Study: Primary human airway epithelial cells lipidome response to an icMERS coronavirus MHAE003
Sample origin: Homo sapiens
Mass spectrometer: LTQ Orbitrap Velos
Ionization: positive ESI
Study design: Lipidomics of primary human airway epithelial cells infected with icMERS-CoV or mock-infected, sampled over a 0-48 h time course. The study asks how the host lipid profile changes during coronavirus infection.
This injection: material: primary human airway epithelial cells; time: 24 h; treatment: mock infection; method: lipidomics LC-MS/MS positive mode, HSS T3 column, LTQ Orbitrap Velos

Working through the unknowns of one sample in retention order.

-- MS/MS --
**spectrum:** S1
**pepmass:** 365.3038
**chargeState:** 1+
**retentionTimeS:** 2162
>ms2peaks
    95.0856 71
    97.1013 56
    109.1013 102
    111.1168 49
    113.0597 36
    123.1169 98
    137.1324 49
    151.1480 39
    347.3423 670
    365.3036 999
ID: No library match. Formula: undetermined. Fragments with one fitting formula: 151.1480 C11H19+, 137.1324 C10H17+, 123.1169 C9H15+, 111.1168 C8H15+, 109.1013 C8H13+, 97.1013 C7H13+, 95.0856 C7H11+.

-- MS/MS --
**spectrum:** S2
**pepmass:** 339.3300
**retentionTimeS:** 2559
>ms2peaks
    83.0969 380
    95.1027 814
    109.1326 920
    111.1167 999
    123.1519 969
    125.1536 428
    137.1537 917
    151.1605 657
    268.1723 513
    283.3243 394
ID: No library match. Formula: undetermined. Fragments with one fitting formula: 111.1167 C8H15+.

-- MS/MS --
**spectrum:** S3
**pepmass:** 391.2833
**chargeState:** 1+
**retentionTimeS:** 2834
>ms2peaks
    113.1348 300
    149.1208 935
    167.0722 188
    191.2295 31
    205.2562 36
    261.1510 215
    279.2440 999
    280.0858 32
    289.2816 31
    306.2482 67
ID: Ion formula probably C24H39O4+. Some main peaks are unassigned, so the spectrum may be mixed.

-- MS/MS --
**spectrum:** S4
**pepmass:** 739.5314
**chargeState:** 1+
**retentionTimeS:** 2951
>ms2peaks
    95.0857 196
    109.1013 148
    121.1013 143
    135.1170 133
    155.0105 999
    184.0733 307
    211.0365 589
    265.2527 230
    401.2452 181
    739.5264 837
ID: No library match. Formula: undetermined. Fragments with one fitting formula: 135.1170 C10H15+, 121.1013 C9H13+, 109.1013 C8H13+, 95.0857 C7H11+.

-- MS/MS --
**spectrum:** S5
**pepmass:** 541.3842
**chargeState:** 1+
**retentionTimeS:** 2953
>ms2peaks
    373.1937 11
    429.2560 217 C26H38O3P+
    485.3190 999 C30H46O3P+ (loss of C4H8)
    486.3205 27
    541.3810 239 C34H54O3P+ (precursor)
ID: Ion formula probably C34H54O3P+.

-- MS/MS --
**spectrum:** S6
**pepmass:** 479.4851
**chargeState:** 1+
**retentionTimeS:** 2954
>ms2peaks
    95.0858 452 C7H11+
    97.1014 759 C7H13+
    109.1014 999 C8H13+
    111.1170 798 C8H15+
    123.1170 744 C9H15+
    125.1326 375 C9H17+
    127.1119 174 C8H15O+
    137.1326 480 C10H17+
    151.1483 617 C11H19+
    165.1639 208 C12H21+
ID: A weak lead: FA 32:1, C32H62O2, [M+H]+. This scan alone may not settle the call.

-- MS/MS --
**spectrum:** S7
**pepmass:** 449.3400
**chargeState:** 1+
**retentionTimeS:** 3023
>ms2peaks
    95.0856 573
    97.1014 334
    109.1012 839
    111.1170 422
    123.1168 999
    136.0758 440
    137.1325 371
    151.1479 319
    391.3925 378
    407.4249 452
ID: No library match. Tentative formulas, best first: C31H45O2+, score 0.26. Fragments with one fitting formula: 151.1479 C11H19+, 137.1325 C10H17+, 123.1168 C9H15+, 111.1170 C8H15+, 109.1012 C8H13+, 97.1014 C7H13+, 95.0856 C7H11+.

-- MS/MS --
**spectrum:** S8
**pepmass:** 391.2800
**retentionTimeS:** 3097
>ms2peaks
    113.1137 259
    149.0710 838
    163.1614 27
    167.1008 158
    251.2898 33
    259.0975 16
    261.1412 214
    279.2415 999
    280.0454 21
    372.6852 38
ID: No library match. Tentative formulas, best first: C19H39N2O6+, score 0.15.

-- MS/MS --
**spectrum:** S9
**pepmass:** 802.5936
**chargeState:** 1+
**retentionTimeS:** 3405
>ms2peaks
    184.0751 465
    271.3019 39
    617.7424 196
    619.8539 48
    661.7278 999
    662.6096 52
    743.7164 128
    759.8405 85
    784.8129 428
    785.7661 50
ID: Ion formula probably C44H85NO9P+. Some main peaks are unassigned, so the spectrum may be mixed.

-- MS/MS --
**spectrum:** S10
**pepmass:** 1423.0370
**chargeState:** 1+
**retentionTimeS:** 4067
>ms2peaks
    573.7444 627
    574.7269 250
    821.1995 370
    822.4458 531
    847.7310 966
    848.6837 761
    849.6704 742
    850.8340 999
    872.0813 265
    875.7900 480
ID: Ion formula probably C77H150NO17P2+. Some main peaks are unassigned, so the spectrum may be mixed.

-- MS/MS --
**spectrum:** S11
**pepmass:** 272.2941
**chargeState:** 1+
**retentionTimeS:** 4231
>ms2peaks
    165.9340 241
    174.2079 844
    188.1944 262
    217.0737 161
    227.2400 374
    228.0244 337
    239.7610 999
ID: Ion formula probably C17H38NO+. This scan alone may not settle the call. Some main peaks are unassigned, so the spectrum may be mixed.

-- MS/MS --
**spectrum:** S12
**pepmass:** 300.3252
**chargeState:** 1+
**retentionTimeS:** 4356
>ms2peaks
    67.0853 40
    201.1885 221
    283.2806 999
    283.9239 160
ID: Ion formula probably C19H42NO+. Some main peaks are unassigned, so the spectrum may be mixed.

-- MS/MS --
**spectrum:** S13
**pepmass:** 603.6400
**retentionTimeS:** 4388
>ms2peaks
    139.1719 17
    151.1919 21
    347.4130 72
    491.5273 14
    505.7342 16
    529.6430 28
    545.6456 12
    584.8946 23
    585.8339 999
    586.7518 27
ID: The ion is C42H83O+. This scan alone may not settle the call. Some main peaks are unassigned, so the spectrum may be mixed.

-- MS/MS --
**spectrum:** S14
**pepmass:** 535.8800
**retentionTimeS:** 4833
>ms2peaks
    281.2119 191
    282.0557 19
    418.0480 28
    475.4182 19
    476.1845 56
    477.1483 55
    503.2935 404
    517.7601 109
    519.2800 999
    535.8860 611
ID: Reads as inorganic or metal-containing ion. This scan alone may not settle the call.

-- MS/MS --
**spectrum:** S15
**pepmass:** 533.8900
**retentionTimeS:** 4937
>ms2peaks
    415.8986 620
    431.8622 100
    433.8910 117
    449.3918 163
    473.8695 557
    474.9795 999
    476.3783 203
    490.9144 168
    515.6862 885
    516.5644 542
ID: Reads as inorganic or metal-containing ion. This scan alone may not settle the call.

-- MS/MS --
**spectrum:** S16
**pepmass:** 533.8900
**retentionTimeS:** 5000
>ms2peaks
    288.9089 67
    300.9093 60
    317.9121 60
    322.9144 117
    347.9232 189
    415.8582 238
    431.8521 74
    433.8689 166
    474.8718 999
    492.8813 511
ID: Reads as inorganic or metal-containing ion.

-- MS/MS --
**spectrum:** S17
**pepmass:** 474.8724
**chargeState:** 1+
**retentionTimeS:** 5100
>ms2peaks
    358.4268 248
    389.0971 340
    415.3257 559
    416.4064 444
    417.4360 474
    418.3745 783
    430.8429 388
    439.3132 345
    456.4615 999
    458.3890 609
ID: Reads as inorganic or metal-containing ion. This scan alone may not settle the call.
